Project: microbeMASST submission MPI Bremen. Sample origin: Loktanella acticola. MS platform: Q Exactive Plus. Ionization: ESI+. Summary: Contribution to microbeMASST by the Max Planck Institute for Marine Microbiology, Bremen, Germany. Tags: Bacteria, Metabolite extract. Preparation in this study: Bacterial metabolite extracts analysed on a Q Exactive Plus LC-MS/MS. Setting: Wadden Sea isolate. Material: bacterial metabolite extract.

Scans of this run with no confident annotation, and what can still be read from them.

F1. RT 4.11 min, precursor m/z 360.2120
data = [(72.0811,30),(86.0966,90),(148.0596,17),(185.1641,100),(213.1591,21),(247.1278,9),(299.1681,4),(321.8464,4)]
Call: [M+H]+ of C16H29N3O6; a weak lead is Ile-Val-Glu, CCC(C)C(N)C(=O)NC(C(=O)NC(CCC(=O)O)C(=O)O)C(C)C or something close to it. Class: Polypeptides. Estimated probability 0.51.
Possible structures for C16H29N3O6 [M+H]+ (probability): Leu-Val-Glu, CC(C)CC(N)C(=O)NC(C(=O)NC(CCC(=O)O)C(=O)O)C(C)C, p=0.18 | Ile-Val-Glu, CCC(C)C(N)C(=O)NC(C(=O)NC(CCC(=O)O)C(=O)O)C(C)C, p=0.09 | Val-Leu-Glu, CC(C)CC(NC(=O)C(N)C(C)C)C(=O)NC(CCC(=O)O)C(=O)O, p=0.04 | none of these, p=0.69
Assigned peaks: m/z 247.1278 C10H19N2O5+ | m/z 213.1591 C11H21N2O2+ | m/z 185.1641 C10H21N2O+ | m/z 148.0596 C5H10NO4+ | m/z 86.0966 C5H12N+ | m/z 72.0811 C4H10N+

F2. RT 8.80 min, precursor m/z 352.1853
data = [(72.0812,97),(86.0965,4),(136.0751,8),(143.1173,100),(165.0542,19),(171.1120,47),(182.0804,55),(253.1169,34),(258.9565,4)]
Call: [M+H]+ of C17H25N3O5; a weak lead is Val-Ala-Tyr, CC(NC(=O)C(N)C(C)C)C(=O)NC(Cc1ccc(O)cc1)C(=O)O or something close to it. Class: Polypeptides. Estimated probability 0.53.
Possible structures for C17H25N3O5 [M+H]+ (probability): Val-Ala-Tyr, CC(NC(=O)C(N)C(C)C)C(=O)NC(Cc1ccc(O)cc1)C(=O)O, p=0.53 | none of these, p=0.47
Assigned peaks: m/z 253.1169 C12H17N2O4+ (C5H9NO lost) | m/z 182.0804 C9H12NO3+ | m/z 171.1120 C8H15N2O2+ | m/z 165.0542 C9H9O3+ | m/z 143.1173 C7H15N2O+ | m/z 136.0751 C8H10NO+ | m/z 86.0965 C5H12N+ | m/z 72.0812 C4H10N+

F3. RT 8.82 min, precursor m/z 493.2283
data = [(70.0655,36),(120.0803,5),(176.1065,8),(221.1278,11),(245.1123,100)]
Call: By mass alone: 120.0803 C8H10N+, 70.0655 C4H8N+. Tentative formulas, best first: C26H34N2NaO6+ 0.11.

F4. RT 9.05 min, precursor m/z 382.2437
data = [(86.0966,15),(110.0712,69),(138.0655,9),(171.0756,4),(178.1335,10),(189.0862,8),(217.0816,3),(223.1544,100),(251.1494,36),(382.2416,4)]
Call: [M+H]+ of C18H31N5O4; a weak lead is CCC(C)C(NC(=O)C(NC(=O)C(N)Cc1cnc[nH]1)C(C)CC)C(=O)O or something close to it. Class: Polypeptides. Estimated probability 0.52.
Possible structures for C18H31N5O4 [M+H]+ (probability): CC(C)CC(NC(=O)C(CC(C)C)NC(=O)C(N)Cc1cnc[nH]1)C(=O)O, p=0.16 | CCC(C)C(NC(=O)C(CC(C)C)NC(=O)C(N)Cc1cnc[nH]1)C(=O)O, p=0.08 | CCC(C)C(NC(=O)C(NC(=O)C(N)Cc1cnc[nH]1)C(C)CC)C(=O)O, p=0.08 | CCC(C)C(NC(=O)C(N)Cc1cnc[nH]1)C(=O)NC(CC(C)C)C(=O)O, p=0.06 | none of these, p=0.62
Assigned peaks: m/z 382.2416 C18H32N5O4+ (precursor) | m/z 251.1494 C12H19N4O2+ | m/z 223.1544 C11H19N4O+ | m/z 189.0862 C7H13N2O4+ | m/z 178.1335 C10H16N3+ | m/z 138.0655 C6H8N3O+ | m/z 110.0712 C5H8N3+ | m/z 86.0966 C5H12N+

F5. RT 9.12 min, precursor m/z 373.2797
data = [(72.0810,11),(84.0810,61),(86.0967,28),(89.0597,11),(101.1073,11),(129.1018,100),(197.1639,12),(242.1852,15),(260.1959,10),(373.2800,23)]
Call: [M+H]+ of C18H36N4O4; a weak lead is Leu-Lys-Leu, CC(C)CC(N)C(=O)NC(CCCCN)C(=O)NC(CC(C)C)C(=O)O or something close to it. Class: Polypeptides. Estimated probability 0.52.
Assigned peaks: m/z 373.2800 C18H37N4O4+ (precursor) | m/z 260.1959 C12H26N3O3+ | m/z 242.1852 C12H24N3O2+ | m/z 197.1639 C11H21N2O+ | m/z 129.1018 C6H13N2O+ | m/z 101.1073 C5H13N2+ | m/z 86.0967 C5H12N+ | m/z 84.0810 C5H10N+ | m/z 72.0810 C4H10N+

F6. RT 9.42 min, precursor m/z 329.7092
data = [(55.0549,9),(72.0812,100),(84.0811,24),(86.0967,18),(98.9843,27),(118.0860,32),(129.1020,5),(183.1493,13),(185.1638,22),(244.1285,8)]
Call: By mass alone: 129.1020 C6H13N2O+, 118.0860 C5H12NO2+, 86.0967 C5H12N+, 84.0811 C5H10N+, 72.0812 C4H10N+.

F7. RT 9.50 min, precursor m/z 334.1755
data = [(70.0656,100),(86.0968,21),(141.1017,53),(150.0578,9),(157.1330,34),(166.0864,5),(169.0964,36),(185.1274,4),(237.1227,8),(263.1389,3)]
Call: Tentative composition C17H24N3O4+. Estimated probability 0.64.
Assigned peaks: m/z 237.1227 C12H17N2O3+ (C5H7NO lost) | m/z 185.1274 C9H17N2O2+ | m/z 169.0964 C8H13N2O2+ | m/z 166.0864 C9H12NO2+ | m/z 157.1330 C8H17N2O+ | m/z 141.1017 C7H13N2O+ | m/z 86.0968 C5H12N+ | m/z 70.0656 C4H8N+

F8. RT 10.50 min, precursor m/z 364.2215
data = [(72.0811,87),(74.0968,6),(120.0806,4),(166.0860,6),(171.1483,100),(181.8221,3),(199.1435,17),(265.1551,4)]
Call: [M+H]+ of C19H29N3O4; probably Val-Val-Phe, CC(C)C(N)C(=O)NC(C(=O)NC(Cc1ccccc1)C(=O)O)C(C)C or a near isomer. Class: Polypeptides. Estimated probability 0.75.
Possible structures for C19H29N3O4 [M+H]+ (probability): Val-Val-Phe, CC(C)C(N)C(=O)NC(C(=O)NC(Cc1ccccc1)C(=O)O)C(C)C, p=0.75 | none of these, p=0.25
Assigned peaks: m/z 265.1551 C14H21N2O3+ (C5H9NO lost) | m/z 199.1435 C10H19N2O2+ | m/z 171.1483 C9H19N2O+ | m/z 166.0860 C9H12NO2+ | m/z 120.0806 C8H10N+ | m/z 74.0968 C4H12N+ | m/z 72.0811 C4H10N+

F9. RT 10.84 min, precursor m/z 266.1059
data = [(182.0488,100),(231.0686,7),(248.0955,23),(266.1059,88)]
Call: [M+H]+ of C11H15N5OS, probably CSc1nc(NCC=C(C)CO)c2[nH]cnc2n1. Class: Imidazopyrimidines. Estimated probability 0.80.
Possible structures for C11H15N5OS [M+H]+ (probability): CSc1nc(NCC=C(C)CO)c2[nH]cnc2n1, p=0.80 | none of these, p=0.20
Assigned peaks: m/z 266.1059 C11H16N5OS+ (precursor) | m/z 248.0955 C11H14N5S+ (H2O lost) | m/z 231.0686 C11H11N4S+ (H2O + NH3 lost) | m/z 182.0488 C6H8N5S+ from *Nc1nc(SC)nc2nc[nH]c12

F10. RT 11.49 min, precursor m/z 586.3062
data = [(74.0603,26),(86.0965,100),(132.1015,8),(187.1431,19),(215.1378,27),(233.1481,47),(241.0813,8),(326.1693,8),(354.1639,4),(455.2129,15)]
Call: By mass alone: 132.1015 C6H14NO2+, 86.0965 C5H12N+, 74.0603 C3H8NO+.

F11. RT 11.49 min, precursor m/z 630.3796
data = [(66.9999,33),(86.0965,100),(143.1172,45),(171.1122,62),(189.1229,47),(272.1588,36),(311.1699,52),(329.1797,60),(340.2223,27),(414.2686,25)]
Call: Tentative composition C28H52N7O9+. Estimated probability 0.59.
Assigned peaks: m/z 414.2686 C18H40NO9+ | m/z 340.2223 C17H30N3O4+ | m/z 329.1797 C13H29O9+ | m/z 272.1588 C10H20N6O3+• | m/z 189.1229 C8H17N2O3+ | m/z 171.1122 C8H15N2O2+ | m/z 143.1172 C7H15N2O+ | m/z 86.0965 C5H12N+

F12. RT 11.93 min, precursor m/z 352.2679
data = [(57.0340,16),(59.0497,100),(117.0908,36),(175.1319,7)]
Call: Ion C17H38NO6+, likely [M+NH4]+ of C17H34O6; structure open. Estimated probability 0.81.
Assigned peaks: m/z 175.1319 C9H19O3+ | m/z 117.0908 C6H13O2+ | m/z 59.0497 C3H7O+ | m/z 57.0340 C3H5O+

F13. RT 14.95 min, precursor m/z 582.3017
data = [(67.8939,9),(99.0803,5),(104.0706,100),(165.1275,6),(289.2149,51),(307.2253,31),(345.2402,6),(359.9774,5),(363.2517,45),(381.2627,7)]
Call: By mass alone: 165.1275 C11H17O+, 104.0706 C4H10NO2+, 99.0803 C6H11O+. Tentative formulas, best first: C31H45NNaO8+ 0.17.

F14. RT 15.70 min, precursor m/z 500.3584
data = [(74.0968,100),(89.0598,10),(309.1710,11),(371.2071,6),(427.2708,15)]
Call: By mass alone: 89.0598 C4H9O2+, 74.0968 C4H12N+.

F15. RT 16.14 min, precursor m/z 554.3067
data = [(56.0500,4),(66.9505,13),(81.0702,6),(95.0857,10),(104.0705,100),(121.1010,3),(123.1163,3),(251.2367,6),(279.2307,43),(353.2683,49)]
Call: By mass alone: 104.0705 C4H10NO2+, 95.0857 C7H11+, 81.0702 C6H9+. Tentative formulas, best first: C30H45NNaO7+ 0.13; C32H44NO7+ 0.09.
